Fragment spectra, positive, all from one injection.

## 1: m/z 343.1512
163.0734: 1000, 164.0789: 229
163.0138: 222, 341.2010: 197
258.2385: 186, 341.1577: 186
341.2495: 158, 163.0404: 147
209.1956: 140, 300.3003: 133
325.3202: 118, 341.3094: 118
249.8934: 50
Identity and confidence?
Tentatively Di(propylene glycol) dibenzoate, CC(COCC(C)OC(=O)c1ccccc1)OC(=O)c1ccccc1 (C20H22O5, [M+H]+). Some main peaks are unassigned, so the spectrum may be mixed. Eluted at 8.3 min.

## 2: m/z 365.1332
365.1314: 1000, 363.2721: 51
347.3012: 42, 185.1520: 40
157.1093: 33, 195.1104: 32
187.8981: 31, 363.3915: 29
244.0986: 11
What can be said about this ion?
The ion is C20H22NaO5+. This ion alone may not settle the call. Eluted at 8.4 min.

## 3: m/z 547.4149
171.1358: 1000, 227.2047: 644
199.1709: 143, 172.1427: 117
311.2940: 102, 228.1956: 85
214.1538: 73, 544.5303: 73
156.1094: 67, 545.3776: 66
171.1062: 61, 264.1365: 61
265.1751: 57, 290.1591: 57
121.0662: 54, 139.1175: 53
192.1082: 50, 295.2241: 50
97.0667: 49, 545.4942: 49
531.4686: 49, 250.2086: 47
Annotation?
The ion is C30H59O8+. A better scan would help confirm this. Some main peaks are unassigned, so the spectrum may be mixed. Eluted at 8.4 min.

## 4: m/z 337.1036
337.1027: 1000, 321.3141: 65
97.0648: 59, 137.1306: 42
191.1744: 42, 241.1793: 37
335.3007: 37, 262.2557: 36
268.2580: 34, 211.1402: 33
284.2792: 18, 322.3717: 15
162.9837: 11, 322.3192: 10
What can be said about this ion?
The ion is C18H18NaO5+. This ion alone may not settle the call. Eluted at 8.5 min.

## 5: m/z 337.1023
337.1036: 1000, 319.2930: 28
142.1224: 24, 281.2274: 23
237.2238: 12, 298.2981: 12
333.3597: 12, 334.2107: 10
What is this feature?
The ion is C18H18NaO5+. This ion alone may not settle the call. Eluted at 8.6 min.

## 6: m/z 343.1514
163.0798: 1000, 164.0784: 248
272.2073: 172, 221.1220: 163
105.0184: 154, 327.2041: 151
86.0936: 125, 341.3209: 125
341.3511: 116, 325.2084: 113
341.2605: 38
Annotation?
Tentative composition C20H23O5+. Some main peaks are unassigned, so the spectrum may be mixed. Eluted at 8.7 min.

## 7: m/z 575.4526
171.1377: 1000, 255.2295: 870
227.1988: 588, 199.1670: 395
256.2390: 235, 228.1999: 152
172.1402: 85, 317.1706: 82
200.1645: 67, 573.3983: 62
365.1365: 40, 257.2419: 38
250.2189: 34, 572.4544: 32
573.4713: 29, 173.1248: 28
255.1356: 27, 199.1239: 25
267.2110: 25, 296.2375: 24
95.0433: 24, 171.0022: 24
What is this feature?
Tentative composition C32H63O8+. (p = 0.64). Eluted at 8.7 min.
Chance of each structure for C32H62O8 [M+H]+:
- CCCCCCCCCCCCCC(=O)OCCOCCOCCOCCOCCOC(=O)CCCCCCC (in silico): 0.16
- other: 0.84
Assigned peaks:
- 171.1377: C10H19O2+
- 199.1670: C12H23O2+
- 227.1988: C14H27O2+
- 255.2295: C16H31O2+

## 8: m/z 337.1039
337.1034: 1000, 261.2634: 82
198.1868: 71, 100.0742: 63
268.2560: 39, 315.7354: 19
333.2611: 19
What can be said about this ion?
Tentative composition C18H18NaO5+. This ion alone may not settle the call. Eluted at 8.8 min.

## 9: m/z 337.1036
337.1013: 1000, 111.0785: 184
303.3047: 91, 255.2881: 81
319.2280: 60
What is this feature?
Tentative composition C18H18NaO5+. This ion alone may not settle the call. Eluted at 8.9 min.

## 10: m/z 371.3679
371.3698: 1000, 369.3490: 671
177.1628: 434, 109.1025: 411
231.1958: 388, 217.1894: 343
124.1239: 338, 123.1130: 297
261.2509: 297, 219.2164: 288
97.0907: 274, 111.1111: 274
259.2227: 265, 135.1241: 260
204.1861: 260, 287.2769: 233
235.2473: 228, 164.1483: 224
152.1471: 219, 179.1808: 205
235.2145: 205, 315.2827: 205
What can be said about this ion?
Low-mass fragments fit 109.1025 C8H13+. Ranked ion formulas (unconfirmed): C27H47+ (score 0.18, explains 34%). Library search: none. Eluted at 9.6 min.

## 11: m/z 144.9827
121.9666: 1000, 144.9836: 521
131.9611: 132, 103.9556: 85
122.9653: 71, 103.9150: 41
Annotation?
Tentative composition C5H2N2NaS+. A better scan would help confirm this. Some main peaks are unassigned, so the spectrum may be mixed. Eluted at 9.9 min.

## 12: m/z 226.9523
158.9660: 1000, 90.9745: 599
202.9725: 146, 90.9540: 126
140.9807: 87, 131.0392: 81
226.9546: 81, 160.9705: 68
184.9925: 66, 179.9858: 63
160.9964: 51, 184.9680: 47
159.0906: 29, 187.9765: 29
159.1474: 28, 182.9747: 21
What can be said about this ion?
Reads as inorganic or metal-containing ion. (p = 0.80). Eluted at 9.9 min.

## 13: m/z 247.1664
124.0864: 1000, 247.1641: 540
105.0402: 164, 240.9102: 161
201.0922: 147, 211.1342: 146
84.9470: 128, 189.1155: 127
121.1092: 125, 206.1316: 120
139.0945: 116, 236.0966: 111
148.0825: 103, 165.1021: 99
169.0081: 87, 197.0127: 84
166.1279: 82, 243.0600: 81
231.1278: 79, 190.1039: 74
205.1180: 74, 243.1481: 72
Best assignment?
Tentative composition C12H19N6+. A better scan would help confirm this. Eluted at 10.0 min.

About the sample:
Source given for the study: environmental samples
Acquired on: maXis
Run details: setting: temperate forest facility; treatment: cadaver decomposition; material: soil swab near human cadaver; method: reverse phase C18, positive ESI, maXis II
Data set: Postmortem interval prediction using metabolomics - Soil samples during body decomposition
